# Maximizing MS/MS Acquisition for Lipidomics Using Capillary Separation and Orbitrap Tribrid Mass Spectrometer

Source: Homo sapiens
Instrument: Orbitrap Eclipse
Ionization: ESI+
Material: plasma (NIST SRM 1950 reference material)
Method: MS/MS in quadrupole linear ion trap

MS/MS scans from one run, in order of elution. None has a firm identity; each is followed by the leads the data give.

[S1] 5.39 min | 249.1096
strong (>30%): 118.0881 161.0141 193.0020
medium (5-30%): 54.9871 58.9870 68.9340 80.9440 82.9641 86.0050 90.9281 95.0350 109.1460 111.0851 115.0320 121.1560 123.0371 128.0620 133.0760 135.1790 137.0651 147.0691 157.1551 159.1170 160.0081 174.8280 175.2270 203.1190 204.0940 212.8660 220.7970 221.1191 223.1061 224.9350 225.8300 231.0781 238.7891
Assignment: Best ion formula, uncertain: C12H18NaO4+. This ion alone may not settle the call. Some main peaks are unassigned, so the spectrum may be mixed.

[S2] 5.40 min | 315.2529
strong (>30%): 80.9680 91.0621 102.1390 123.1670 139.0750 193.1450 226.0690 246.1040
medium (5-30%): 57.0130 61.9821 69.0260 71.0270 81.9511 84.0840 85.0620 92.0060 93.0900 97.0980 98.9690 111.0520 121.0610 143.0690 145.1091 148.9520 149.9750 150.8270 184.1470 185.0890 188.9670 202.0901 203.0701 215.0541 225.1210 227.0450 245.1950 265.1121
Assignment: Best ion formula, uncertain: C18H35O4+. Some main peaks are unassigned, so the spectrum may be mixed.

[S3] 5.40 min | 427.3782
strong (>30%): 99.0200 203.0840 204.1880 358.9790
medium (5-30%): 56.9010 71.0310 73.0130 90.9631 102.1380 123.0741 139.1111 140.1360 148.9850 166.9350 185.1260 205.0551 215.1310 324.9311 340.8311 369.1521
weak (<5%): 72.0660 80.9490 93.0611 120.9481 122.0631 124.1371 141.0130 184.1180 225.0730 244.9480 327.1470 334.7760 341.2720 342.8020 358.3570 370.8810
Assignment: Best ion formula, uncertain: C26H51O4+. Some main peaks are unassigned, so the spectrum may be mixed.

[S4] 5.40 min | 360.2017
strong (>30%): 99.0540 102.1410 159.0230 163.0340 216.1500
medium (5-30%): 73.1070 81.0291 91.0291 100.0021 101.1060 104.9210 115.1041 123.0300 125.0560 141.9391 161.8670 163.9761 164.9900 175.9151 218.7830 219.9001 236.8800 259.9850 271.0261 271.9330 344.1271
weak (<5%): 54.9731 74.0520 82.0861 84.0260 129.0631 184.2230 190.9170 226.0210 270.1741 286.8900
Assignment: No annotation.

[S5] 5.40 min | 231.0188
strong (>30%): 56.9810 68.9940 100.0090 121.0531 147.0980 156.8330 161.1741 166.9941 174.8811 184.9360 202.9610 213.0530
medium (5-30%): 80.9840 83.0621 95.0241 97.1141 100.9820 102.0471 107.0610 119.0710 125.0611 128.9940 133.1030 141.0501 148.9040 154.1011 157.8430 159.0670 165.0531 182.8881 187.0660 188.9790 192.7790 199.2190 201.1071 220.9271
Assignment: Not annotated.

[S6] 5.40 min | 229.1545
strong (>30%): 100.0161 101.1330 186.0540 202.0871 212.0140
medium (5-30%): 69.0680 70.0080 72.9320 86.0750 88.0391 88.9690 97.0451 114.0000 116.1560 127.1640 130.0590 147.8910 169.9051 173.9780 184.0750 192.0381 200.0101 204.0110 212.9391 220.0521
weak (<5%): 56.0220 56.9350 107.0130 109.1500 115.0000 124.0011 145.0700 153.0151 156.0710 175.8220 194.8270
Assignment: Best ion formula, uncertain: C11H21N2O3+. This scan alone may not settle the call. Some main peaks are unassigned, so the spectrum may be mixed.

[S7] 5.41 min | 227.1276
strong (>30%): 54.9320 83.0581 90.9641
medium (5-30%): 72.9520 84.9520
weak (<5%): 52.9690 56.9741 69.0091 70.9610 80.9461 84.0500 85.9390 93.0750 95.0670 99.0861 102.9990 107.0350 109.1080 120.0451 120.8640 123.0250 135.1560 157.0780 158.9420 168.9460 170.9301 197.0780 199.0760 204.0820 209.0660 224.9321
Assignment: The ion is C12H19O4+. This scan alone may not settle the call. Some main peaks are unassigned, so the spectrum may be mixed.

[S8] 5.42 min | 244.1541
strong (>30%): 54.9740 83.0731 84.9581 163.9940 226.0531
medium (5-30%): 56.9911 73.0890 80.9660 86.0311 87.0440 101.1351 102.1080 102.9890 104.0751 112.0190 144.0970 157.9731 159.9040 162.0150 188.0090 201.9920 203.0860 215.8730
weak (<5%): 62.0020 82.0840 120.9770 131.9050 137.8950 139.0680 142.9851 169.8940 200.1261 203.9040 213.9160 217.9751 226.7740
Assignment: Best ion formula, uncertain: C12H22NO4+. Some main peaks are unassigned, so the spectrum may be mixed.

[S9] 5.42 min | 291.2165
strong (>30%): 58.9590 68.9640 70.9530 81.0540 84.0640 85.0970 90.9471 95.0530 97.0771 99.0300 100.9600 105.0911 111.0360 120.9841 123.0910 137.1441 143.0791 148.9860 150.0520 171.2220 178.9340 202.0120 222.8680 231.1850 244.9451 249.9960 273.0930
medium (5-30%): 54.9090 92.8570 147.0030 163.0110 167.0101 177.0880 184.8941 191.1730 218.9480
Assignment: Not annotated.

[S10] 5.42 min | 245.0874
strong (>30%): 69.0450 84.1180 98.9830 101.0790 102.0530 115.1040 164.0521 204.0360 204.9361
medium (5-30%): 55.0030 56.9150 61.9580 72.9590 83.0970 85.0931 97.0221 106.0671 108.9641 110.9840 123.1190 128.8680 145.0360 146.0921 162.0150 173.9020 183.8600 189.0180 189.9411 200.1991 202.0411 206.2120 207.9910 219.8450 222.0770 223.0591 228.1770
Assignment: Unknown.

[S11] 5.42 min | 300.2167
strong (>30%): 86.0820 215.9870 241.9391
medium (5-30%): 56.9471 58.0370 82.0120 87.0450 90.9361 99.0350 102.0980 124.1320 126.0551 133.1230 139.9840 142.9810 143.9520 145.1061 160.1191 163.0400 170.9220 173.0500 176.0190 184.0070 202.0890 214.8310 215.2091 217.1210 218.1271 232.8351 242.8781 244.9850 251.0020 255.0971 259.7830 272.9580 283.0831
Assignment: Best ion formula, uncertain: C16H30NO4+. This scan alone may not settle the call. Some main peaks are unassigned, so the spectrum may be mixed.

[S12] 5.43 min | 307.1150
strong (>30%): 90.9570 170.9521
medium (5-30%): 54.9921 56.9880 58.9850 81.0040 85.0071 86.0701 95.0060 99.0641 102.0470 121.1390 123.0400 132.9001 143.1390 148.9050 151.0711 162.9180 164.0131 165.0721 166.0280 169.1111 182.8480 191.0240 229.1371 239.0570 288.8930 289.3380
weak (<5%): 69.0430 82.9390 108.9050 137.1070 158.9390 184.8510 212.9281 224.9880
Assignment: Best ion formula, uncertain: C14H20NaO6+. This ion alone may not settle the call. Some main peaks are unassigned, so the spectrum may be mixed.

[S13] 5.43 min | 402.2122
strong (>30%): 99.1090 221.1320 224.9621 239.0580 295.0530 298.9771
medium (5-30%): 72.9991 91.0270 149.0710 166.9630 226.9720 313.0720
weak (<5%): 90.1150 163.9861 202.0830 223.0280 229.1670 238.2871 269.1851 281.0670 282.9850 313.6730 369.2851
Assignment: Reads as siloxane background ion. This scan alone may not settle the call.

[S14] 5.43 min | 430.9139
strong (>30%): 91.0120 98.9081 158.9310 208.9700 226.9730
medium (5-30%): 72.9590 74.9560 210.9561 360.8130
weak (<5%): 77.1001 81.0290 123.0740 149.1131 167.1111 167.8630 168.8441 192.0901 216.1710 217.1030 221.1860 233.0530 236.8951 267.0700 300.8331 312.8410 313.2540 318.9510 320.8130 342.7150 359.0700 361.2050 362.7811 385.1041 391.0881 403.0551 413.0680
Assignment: Reads as inorganic or metal-containing ion. This scan alone may not settle the call.

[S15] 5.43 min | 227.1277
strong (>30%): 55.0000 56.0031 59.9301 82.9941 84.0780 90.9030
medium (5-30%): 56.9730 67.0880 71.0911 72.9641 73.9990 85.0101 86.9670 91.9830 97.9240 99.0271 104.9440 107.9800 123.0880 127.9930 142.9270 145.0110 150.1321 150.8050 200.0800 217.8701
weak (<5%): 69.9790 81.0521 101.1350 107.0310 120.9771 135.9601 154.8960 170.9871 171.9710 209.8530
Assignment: The ion is C12H19O4+. This scan alone may not settle the call. Some main peaks are unassigned, so the spectrum may be mixed.

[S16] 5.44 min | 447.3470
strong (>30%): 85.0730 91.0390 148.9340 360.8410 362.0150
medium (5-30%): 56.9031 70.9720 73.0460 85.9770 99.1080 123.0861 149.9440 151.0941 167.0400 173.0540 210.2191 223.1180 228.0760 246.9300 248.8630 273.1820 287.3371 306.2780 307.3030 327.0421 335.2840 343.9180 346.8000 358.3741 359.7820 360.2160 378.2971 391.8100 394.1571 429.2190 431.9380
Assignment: Best ion formula, uncertain: C28H47O4+. This scan alone may not settle the call. Some main peaks are unassigned, so the spectrum may be mixed.
